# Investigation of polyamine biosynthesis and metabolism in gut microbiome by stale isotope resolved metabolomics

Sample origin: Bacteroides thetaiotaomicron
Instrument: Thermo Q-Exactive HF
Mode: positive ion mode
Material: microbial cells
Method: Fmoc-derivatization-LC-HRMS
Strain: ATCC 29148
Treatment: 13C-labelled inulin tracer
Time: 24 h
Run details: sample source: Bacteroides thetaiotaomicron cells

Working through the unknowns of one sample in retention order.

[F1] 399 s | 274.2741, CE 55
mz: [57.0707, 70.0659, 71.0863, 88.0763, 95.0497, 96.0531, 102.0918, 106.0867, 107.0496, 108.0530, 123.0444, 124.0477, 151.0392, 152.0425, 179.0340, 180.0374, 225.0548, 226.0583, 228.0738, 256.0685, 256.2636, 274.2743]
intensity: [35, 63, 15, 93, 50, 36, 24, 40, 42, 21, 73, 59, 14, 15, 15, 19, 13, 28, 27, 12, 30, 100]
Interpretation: The ion is C16H36NO2+. The spectrum may be mixed.

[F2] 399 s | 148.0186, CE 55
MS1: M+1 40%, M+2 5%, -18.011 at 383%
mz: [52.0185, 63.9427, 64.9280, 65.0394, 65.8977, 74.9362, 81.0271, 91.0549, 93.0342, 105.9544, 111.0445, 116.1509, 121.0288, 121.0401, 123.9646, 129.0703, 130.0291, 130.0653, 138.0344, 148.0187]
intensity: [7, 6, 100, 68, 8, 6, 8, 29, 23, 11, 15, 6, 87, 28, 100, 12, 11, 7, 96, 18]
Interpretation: Small ions: 52.0185 C3H2N+. Formula: undetermined. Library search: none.

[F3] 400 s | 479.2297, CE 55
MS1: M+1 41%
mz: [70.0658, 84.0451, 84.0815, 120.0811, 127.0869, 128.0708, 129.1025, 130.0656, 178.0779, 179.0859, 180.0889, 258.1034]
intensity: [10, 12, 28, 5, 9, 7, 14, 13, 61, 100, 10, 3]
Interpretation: Ion formula probably C26H31N4O5+.
Fragment ions: m/z 70.0658 C4H8N+ | m/z 84.0451 C4H6NO+ | m/z 84.0815 C5H10N+ | m/z 120.0811 C8H10N+ | m/z 127.0869 C6H11N2O+ | m/z 128.0708 C6H10NO2+ | m/z 129.1025 C6H13N2O+ | m/z 130.0656 C9H8N+ | m/z 178.0779 C14H10+• | m/z 179.0859 C14H11+

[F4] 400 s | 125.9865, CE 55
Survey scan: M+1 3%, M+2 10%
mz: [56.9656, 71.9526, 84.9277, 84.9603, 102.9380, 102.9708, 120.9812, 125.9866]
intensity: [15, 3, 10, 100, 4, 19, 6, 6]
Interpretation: Probably not a sample metabolite as such: calcium adduct ion, CaC3H4NO2+.

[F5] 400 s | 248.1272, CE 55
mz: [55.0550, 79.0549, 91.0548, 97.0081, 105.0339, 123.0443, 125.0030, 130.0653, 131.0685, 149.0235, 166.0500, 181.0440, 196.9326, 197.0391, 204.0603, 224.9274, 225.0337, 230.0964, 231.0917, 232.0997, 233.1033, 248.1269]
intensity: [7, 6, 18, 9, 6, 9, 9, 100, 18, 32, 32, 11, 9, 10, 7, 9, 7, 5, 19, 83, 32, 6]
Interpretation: Ion formula probably C17H15N2+. The selected precursor is its M+1 isotope peak. The spectrum may be mixed.

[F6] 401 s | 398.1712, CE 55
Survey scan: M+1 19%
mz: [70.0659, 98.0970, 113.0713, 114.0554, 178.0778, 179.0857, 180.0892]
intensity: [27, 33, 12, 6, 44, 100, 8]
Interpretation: [M+H]+ of C21H23N3O5; best candidate, uncertain: Fmoc-Cit-OH, NC(=O)NCCCC(NC(=O)OCC1c2ccccc2-c2ccccc21)C(=O)O.
Fragment ions: m/z 70.0659 C4H8N+ | m/z 98.0970 C6H12N+ | m/z 113.0713 C5H9N2O+ | m/z 114.0554 C5H8NO2+ | m/z 178.0778 C14H10+• | m/z 179.0857 C14H11+
Possible structures for C21H23N3O5 [M+H]+ (probability): Fmoc-Cit-OH, NC(=O)NCCCC(NC(=O)OCC1c2ccccc2-c2ccccc21)C(=O)O: 67% | NC(CCCNC(=O)NC(=O)OCC1c2ccccc2-c2ccccc21)C(=O)O: 9% | none of these: 24%

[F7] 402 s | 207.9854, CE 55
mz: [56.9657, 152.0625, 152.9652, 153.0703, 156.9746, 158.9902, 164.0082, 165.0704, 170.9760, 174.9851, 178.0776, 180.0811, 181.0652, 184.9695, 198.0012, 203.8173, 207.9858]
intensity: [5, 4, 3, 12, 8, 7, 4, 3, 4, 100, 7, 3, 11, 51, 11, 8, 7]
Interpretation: Likely inorganic or metal-containing ion.

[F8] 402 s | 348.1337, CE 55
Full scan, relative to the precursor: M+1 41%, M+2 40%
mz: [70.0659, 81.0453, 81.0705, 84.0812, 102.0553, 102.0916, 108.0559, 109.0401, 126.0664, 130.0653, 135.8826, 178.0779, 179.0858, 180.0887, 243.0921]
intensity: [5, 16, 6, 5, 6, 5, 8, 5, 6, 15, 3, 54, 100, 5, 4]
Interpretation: Ion formula probably C20H18N3O3+.
Fragment ions: m/z 70.0659 C4H8N+ | m/z 81.0453 C4H5N2+ | m/z 81.0705 C6H9+ | m/z 84.0812 C5H10N+ | m/z 102.0553 C4H8NO2+ | m/z 108.0559 C5H6N3+ | m/z 109.0401 C5H5N2O+ | m/z 126.0664 C5H8N3O+ | m/z 130.0653 C9H8N+ | m/z 178.0779 C14H10+• | m/z 179.0858 C14H11+ (C6H7N3O3 lost) | m/z 243.0921 C17H11N2+ (C3H7NO3 lost)
